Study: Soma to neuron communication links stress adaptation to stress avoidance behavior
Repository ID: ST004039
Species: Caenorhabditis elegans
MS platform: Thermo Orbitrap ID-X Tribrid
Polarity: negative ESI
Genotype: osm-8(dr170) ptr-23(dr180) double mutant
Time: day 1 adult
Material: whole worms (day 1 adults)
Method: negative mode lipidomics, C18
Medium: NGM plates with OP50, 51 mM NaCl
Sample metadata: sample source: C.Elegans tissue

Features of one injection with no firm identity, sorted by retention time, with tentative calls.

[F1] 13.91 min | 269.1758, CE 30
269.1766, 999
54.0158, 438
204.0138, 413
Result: Ion formula probably C15H25O4-. This scan alone may not settle the call. The spectrum may be mixed.

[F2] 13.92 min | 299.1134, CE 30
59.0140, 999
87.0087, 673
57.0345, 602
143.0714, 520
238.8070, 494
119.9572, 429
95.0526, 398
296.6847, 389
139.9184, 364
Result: Ion formula probably C14H19O7-. Estimated probability 0.76. The spectrum may be mixed.
Fragment ions: m/z 57.0345 C3H5O-; m/z 59.0140 C2H3O2-; m/z 87.0087 C3H3O3-; m/z 143.0714 C7H11O3- (loss of C7H8O4)

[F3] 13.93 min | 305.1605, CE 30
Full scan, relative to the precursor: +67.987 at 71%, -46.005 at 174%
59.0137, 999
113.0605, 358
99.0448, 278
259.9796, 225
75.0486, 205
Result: Ion formula probably C14H25O7-. Estimated probability 0.72.
Fragment ions: m/z 59.0137 C2H3O2-; m/z 99.0448 C5H7O2-; m/z 113.0605 C6H9O2- (loss of C8H16O5)

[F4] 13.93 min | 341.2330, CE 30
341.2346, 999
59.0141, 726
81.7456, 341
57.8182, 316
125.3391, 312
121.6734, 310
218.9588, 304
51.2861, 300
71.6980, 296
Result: Composition C19H33O5-; not identified further. This scan alone may not settle the call. Much of the strong signal is not assigned to this ion. The spectrum may be mixed.

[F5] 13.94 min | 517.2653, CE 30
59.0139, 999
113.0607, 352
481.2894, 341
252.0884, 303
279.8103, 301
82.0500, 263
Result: Ion formula probably C25H41O11-. This ion alone may not settle the call. Estimated probability 0.70. The spectrum may be mixed.
Fragment ions: m/z 59.0139 C2H3O2-; m/z 113.0607 C6H9O2-

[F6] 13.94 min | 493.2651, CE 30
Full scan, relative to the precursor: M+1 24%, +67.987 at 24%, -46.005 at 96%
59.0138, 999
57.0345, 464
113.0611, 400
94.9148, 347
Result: Ion formula probably C23H41O11-. Estimated probability 0.64.
Fragment ions: m/z 57.0345 C3H5O-; m/z 59.0138 C2H3O2-; m/z 113.0611 C6H9O2-

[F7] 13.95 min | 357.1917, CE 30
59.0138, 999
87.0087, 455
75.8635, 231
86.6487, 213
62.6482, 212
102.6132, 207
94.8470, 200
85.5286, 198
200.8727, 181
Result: Composition C18H29O7-; not identified further. Estimated probability 0.95. The spectrum may be mixed.
Fragment ions: m/z 59.0138 C2H3O2-; m/z 87.0087 C3H3O3-

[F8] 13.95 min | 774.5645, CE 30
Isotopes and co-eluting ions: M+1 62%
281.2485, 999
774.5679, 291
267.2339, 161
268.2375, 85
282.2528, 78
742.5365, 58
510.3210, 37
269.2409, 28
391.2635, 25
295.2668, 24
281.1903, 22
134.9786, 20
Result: Tentatively the lipid PS O-36:1 (C42H82NO9P, [M-H]-). Estimated probability 0.66.
Fragment ions: m/z 267.2339 C17H31O2-; m/z 281.2485 C18H33O2-; m/z 774.5679 C42H81NO9P- precursor
